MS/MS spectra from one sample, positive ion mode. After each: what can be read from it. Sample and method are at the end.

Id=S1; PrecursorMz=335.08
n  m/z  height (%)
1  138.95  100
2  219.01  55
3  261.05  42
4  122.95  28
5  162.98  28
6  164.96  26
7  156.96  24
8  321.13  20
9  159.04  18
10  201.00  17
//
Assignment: Best ion formula, uncertain: C19H15N2O2S+. This spectrum alone may not be enough to confirm it. Retention 1050 s. Collision energy 15.

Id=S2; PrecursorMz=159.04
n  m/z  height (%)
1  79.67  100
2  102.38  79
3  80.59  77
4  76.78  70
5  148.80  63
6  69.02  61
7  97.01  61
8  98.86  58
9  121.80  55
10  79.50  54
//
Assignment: Best ion formula, uncertain: C10H7O2+. This spectrum alone may not be enough to confirm it. Retention 1116 s. Collision energy 15.

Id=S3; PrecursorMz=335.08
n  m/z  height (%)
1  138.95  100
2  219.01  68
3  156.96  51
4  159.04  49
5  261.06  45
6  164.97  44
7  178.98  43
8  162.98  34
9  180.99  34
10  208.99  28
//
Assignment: Best ion formula, uncertain: C19H15N2O2S+. This spectrum alone may not be enough to confirm it. Retention 896 s. Collision energy 15.

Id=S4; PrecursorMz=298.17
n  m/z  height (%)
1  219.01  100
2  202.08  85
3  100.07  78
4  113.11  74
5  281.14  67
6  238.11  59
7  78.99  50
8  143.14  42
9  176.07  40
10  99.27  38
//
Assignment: Best ion formula, uncertain: C12H28NO5S+. This spectrum alone may not be enough to confirm it. Retention 892 s. Collision energy 15.

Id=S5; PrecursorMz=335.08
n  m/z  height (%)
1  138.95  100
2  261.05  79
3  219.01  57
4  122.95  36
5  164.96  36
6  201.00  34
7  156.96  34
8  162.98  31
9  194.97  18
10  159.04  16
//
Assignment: Best ion formula, uncertain: C19H15N2O2S+. This spectrum alone may not be enough to confirm it. Retention 1071 s. Collision energy 15.

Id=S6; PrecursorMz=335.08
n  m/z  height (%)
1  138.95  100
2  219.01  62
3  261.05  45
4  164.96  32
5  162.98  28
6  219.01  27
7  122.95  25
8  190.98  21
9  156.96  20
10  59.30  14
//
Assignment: Best ion formula, uncertain: C19H15N2O2S+. This spectrum alone may not be enough to confirm it. Retention 1039 s. Collision energy 15.

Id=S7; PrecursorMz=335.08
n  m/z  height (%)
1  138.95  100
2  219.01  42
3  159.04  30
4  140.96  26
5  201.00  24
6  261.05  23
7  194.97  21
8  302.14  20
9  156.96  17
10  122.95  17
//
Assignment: Best ion formula, uncertain: C19H15N2O2S+. This spectrum alone may not be enough to confirm it. Retention 884 s. Collision energy 15.

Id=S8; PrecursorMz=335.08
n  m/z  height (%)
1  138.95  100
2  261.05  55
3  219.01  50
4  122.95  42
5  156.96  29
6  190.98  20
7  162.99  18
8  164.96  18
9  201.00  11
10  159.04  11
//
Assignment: Best ion formula, uncertain: C19H15N2O2S+. This spectrum alone may not be enough to confirm it. Retention 1081 s. Collision energy 15.

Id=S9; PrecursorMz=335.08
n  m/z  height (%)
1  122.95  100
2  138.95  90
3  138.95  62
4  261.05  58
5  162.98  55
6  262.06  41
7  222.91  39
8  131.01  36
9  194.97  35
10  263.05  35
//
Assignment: Best ion formula, uncertain: C19H15N2O2S+. This spectrum alone may not be enough to confirm it. Retention 895 s. Collision energy 15.

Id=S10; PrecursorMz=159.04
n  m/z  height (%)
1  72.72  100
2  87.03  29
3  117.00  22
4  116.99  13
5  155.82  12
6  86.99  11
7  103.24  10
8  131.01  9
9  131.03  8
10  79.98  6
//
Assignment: Best ion formula, uncertain: C10H7O2+. This spectrum alone may not be enough to confirm it. Retention 1106 s. Collision energy 15.

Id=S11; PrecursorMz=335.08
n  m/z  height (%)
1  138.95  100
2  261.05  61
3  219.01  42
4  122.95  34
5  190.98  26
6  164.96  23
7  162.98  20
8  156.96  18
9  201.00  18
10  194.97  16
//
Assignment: Best ion formula, uncertain: C19H15N2O2S+. This spectrum alone may not be enough to confirm it. Retention 1060 s. Collision energy 15.

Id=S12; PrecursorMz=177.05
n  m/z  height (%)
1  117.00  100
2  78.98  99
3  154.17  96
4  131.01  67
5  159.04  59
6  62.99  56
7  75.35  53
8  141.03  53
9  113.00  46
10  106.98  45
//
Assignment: Best ion formula, uncertain: C10H9O3+. This spectrum alone may not be enough to confirm it. Retention 950 s. Collision energy 15.

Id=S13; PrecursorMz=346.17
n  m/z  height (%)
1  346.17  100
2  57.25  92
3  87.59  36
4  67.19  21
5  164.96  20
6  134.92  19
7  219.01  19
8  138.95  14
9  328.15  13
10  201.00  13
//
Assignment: Best ion formula, uncertain: C16H28NO5S+. This spectrum alone may not be enough to confirm it. Retention 1035 s. Collision energy 15.

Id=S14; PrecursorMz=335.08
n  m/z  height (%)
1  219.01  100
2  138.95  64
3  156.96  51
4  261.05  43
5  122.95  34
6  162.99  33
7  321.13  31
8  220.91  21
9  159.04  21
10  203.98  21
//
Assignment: Best ion formula, uncertain: C19H15N2O2S+. This spectrum alone may not be enough to confirm it. Retention 946 s. Collision energy 15.

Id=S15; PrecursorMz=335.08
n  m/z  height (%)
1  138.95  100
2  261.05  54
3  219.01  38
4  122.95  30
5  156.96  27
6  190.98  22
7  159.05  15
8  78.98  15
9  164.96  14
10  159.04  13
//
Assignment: Best ion formula, uncertain: C19H15N2O2S+. This spectrum alone may not be enough to confirm it. Retention 1049 s. Collision energy 15.

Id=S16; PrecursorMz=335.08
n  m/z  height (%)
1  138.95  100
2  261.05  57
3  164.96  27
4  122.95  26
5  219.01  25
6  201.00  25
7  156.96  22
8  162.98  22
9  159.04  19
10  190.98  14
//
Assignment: Best ion formula, uncertain: C19H15N2O2S+. This spectrum alone may not be enough to confirm it. Retention 1102 s. Collision energy 15.

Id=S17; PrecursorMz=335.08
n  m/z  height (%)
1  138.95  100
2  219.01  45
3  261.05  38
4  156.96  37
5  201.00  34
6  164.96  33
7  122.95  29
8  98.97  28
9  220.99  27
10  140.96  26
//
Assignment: Best ion formula, uncertain: C19H15N2O2S+. This spectrum alone may not be enough to confirm it. Retention 863 s. Collision energy 15.

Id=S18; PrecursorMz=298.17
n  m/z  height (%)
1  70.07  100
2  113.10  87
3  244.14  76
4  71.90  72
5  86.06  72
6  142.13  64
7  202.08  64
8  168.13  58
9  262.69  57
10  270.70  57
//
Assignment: Best ion formula, uncertain: C12H28NO5S+. This spectrum alone may not be enough to confirm it. Retention 905 s. Collision energy 15.

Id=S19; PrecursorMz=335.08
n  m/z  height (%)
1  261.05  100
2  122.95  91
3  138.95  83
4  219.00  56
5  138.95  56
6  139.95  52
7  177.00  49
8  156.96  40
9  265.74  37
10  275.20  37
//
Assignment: Best ion formula, uncertain: C19H15N2O2S+. This spectrum alone may not be enough to confirm it. Retention 864 s. Collision energy 15.

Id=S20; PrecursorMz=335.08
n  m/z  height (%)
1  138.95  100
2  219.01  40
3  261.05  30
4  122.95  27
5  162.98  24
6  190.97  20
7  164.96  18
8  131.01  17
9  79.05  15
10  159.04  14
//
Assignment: Best ion formula, uncertain: C19H15N2O2S+. This spectrum alone may not be enough to confirm it. Retention 977 s. Collision energy 15.

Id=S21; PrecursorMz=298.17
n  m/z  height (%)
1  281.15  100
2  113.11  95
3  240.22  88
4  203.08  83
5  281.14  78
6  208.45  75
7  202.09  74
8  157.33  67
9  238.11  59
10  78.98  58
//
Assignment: Best ion formula, uncertain: C12H28NO5S+. This spectrum alone may not be enough to confirm it. Retention 870 s. Collision energy 15.

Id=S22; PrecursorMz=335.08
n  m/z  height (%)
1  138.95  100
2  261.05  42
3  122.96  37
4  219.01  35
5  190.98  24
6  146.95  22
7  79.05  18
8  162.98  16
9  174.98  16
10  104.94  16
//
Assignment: Best ion formula, uncertain: C19H15N2O2S+. This spectrum alone may not be enough to confirm it. Retention 999 s. Collision energy 15.

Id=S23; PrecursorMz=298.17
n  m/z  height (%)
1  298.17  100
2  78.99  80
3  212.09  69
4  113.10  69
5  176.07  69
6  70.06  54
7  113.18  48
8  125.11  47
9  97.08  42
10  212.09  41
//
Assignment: Best ion formula, uncertain: C12H28NO5S+. This spectrum alone may not be enough to confirm it. Retention 939 s. Collision energy 15.

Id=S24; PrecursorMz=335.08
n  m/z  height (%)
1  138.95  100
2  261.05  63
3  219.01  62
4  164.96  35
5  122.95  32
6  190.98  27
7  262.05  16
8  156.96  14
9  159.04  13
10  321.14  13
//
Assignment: Best ion formula, uncertain: C19H15N2O2S+. This spectrum alone may not be enough to confirm it. Retention 988 s. Collision energy 15.

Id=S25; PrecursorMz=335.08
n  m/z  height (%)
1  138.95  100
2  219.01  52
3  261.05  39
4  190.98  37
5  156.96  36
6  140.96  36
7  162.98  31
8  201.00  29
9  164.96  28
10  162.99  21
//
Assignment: Best ion formula, uncertain: C19H15N2O2S+. This spectrum alone may not be enough to confirm it. Retention 884 s. Collision energy 15.

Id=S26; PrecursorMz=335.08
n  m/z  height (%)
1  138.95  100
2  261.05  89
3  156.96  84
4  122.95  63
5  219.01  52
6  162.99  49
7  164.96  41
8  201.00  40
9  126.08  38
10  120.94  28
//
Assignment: Best ion formula, uncertain: C19H15N2O2S+. This spectrum alone may not be enough to confirm it. Retention 936 s. Collision energy 15.

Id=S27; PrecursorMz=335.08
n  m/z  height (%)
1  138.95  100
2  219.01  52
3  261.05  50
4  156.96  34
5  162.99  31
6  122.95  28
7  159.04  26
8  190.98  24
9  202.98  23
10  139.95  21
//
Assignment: Best ion formula, uncertain: C19H15N2O2S+. This spectrum alone may not be enough to confirm it. Retention 1029 s. Collision energy 15.

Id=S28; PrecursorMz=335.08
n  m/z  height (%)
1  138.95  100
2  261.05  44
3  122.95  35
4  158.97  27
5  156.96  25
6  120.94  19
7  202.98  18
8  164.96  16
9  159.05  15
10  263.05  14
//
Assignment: Best ion formula, uncertain: C19H15N2O2S+. This spectrum alone may not be enough to confirm it. Retention 948 s. Collision energy 15.

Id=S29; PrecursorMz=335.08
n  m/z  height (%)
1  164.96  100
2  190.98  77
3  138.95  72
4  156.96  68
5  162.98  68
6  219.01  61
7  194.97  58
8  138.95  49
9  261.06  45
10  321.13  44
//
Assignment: Best ion formula, uncertain: C19H15N2O2S+. This spectrum alone may not be enough to confirm it. Retention 916 s. Collision energy 15.

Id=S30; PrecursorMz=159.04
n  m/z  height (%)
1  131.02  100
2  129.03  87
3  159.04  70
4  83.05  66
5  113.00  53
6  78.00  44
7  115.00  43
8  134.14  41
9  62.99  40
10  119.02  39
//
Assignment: Best ion formula, uncertain: C10H7O2+. This spectrum alone may not be enough to confirm it. Retention 1044 s. Collision energy 15.

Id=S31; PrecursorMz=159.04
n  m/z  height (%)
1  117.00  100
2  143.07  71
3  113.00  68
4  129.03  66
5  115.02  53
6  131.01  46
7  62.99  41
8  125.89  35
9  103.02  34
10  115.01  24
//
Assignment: Best ion formula, uncertain: C10H7O2+. This spectrum alone may not be enough to confirm it. Retention 1116 s. Collision energy 15.

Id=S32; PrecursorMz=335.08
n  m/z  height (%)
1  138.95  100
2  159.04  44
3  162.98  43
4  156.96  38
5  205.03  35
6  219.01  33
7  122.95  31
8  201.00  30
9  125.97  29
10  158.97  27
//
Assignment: Best ion formula, uncertain: C19H15N2O2S+. This spectrum alone may not be enough to confirm it. Retention 966 s. Collision energy 15.

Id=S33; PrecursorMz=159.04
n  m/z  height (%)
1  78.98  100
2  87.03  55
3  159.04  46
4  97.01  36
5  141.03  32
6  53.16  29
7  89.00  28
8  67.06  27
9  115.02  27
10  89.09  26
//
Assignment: Best ion formula, uncertain: C10H7O2+. This spectrum alone may not be enough to confirm it. Retention 1137 s. Collision energy 15.

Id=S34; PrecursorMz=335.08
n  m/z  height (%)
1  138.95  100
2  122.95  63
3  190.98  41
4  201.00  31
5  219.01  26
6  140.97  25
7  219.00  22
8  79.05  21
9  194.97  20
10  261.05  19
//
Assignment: Best ion formula, uncertain: C19H15N2O2S+. This spectrum alone may not be enough to confirm it. Retention 988 s. Collision energy 15.

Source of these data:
MS platform: Waters SYNAPT G2-S
